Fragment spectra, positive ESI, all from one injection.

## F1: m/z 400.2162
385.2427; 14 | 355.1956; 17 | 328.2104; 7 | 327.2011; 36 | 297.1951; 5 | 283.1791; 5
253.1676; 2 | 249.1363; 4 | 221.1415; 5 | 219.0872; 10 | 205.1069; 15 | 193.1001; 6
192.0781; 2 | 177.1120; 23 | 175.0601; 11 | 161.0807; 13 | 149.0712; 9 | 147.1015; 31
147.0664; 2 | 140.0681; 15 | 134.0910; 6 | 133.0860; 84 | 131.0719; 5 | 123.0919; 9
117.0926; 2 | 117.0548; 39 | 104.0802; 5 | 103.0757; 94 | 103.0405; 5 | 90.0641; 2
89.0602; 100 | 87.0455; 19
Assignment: Precursor loses CH3NO to 355.1956. Low-mass fragments fit 123.0919 C7H11N2+, 117.0548 C5H9O3+, 89.0602 C4H9O2+, 87.0455 C4H7O2+. No formula scored well. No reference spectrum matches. tR 2.7 min.

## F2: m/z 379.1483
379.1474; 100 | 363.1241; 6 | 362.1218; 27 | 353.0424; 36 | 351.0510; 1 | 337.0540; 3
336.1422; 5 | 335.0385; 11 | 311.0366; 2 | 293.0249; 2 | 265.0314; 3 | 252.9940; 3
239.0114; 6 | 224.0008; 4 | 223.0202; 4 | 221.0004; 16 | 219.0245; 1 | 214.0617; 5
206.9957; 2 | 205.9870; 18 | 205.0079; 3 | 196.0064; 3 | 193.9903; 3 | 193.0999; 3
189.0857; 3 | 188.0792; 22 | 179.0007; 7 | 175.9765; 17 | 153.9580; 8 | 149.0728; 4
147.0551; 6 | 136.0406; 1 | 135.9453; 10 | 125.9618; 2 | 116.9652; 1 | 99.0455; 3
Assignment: Best ion formula, uncertain: C17H20N6NaO3+. tR 2.8 min.

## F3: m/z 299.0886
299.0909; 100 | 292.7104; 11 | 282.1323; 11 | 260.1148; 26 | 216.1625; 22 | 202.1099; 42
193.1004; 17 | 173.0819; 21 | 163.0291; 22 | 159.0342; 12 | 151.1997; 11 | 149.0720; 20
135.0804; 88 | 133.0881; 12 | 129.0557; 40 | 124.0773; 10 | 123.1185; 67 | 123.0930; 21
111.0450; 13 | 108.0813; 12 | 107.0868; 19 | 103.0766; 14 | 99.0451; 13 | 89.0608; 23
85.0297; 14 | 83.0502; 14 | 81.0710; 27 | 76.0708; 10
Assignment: Tentatively 1,4,7,10-tetraoxacyclohexadecane-11,16-dione, O=C1CCCCC(=O)OCCOCCOCCO1 (C12H20O6, [M+K]+). This ion alone may not settle the call. tR 2.7 min.
Peaks:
299.0909 C12H20KO6+ precursor
193.1004 C10H18KO+
173.0819 C8H13O4+
149.0720 C8H14K+
135.0804 C9H11O+
129.0557 C6H9O3+
123.1185 C9H15+
111.0450 C6H7O2+
107.0868 C8H11+
103.0766 C5H11O2+
99.0451 C5H7O2+
89.0608 C4H9O2+
85.0297 C4H5O2+
83.0502 C5H7O+
81.0710 C6H9+

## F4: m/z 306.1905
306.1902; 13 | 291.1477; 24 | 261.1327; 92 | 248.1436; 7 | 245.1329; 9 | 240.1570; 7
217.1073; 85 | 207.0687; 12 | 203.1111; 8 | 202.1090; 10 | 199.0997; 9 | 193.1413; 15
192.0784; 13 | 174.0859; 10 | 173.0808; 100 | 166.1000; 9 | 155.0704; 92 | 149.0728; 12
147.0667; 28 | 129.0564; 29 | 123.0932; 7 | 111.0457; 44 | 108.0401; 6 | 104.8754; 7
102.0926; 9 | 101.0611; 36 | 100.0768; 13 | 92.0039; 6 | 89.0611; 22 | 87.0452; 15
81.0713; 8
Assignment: Best ion formula, uncertain: C14H28NO6+. This scan alone may not settle the call. tR 2.7 min.
Peaks:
306.1902 C14H28NO6+ precursor
261.1327 C12H21O6+ (C2H7N lost)
217.1073 C10H17O5+ (C4H11NO lost)
202.1090 C9H16NO4+
173.0808 C8H13O4+
147.0667 C6H11O4+
129.0564 C6H9O3+
111.0457 C6H7O2+
101.0611 C5H9O2+
89.0611 C4H9O2+
87.0452 C4H7O2+
81.0713 C6H9+

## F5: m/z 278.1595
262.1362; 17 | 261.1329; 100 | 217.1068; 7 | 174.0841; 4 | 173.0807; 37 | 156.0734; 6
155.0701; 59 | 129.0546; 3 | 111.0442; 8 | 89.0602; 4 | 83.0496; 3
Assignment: Tentatively 1,4,7,10-tetraoxacyclohexadecane-11,16-dione, O=C1CCCCC(=O)OCCOCCOCCO1 (C12H20O6, [M+NH4]+). tR 2.7 min.
Peaks:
261.1329 C12H21O6+ (NH3 lost)
217.1068 C10H17O5+ (C2H7NO lost)
173.0807 C8H13O4+
111.0442 C6H7O2+
89.0602 C4H9O2+
Candidates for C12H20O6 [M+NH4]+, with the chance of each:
1,4,7,10-tetraoxacyclohexadecane-11,16-dione, O=C1CCCCC(=O)OCCOCCOCCO1, p=61%
other, p=39%

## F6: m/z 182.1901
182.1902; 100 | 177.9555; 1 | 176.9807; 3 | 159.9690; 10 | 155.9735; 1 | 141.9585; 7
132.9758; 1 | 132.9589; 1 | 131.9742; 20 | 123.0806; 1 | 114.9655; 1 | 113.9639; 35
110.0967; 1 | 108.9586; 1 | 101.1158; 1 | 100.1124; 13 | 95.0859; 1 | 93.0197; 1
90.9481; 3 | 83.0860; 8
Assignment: Ion formula C12H24N+; adduct and structure open. tR 2.7 min.

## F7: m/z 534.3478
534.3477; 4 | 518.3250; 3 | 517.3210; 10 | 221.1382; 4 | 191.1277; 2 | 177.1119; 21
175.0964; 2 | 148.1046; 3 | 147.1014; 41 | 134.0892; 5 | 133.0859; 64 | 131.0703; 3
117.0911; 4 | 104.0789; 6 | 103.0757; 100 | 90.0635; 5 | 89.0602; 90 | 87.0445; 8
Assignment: Likely COCCOCCOCCOCCOCCOCCOCCOCCOCCOCCOCCO (C23H48O12, [M+NH4]+). tR 2.8 min.
Peaks:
534.3477 C23H52NO12+ precursor
517.3210 C23H49O12+ (NH3 lost)
221.1382 C10H21O5+
177.1119 C8H17O4+
147.1014 C7H15O3+
117.0911 C6H13O2+
103.0757 C5H11O2+
89.0602 C4H9O2+
87.0445 C4H7O2+
Candidates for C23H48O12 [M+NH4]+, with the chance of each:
COCCOCCOCCOCCOCCOCCOCCOCCOCCOCCOCCO, p=77%
other, p=23%

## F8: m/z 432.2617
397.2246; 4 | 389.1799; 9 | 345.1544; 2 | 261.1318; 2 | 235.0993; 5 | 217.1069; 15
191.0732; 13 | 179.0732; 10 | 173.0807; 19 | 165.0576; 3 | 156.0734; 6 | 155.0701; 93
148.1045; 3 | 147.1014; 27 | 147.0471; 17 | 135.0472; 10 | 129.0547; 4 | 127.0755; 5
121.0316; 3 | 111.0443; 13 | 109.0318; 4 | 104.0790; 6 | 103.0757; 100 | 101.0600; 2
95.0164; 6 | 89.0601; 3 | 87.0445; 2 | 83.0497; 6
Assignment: No formula scored well. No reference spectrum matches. tR 2.7 min.

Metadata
Sample origin: Homo sapiens
MS platform: Q Exactive
Study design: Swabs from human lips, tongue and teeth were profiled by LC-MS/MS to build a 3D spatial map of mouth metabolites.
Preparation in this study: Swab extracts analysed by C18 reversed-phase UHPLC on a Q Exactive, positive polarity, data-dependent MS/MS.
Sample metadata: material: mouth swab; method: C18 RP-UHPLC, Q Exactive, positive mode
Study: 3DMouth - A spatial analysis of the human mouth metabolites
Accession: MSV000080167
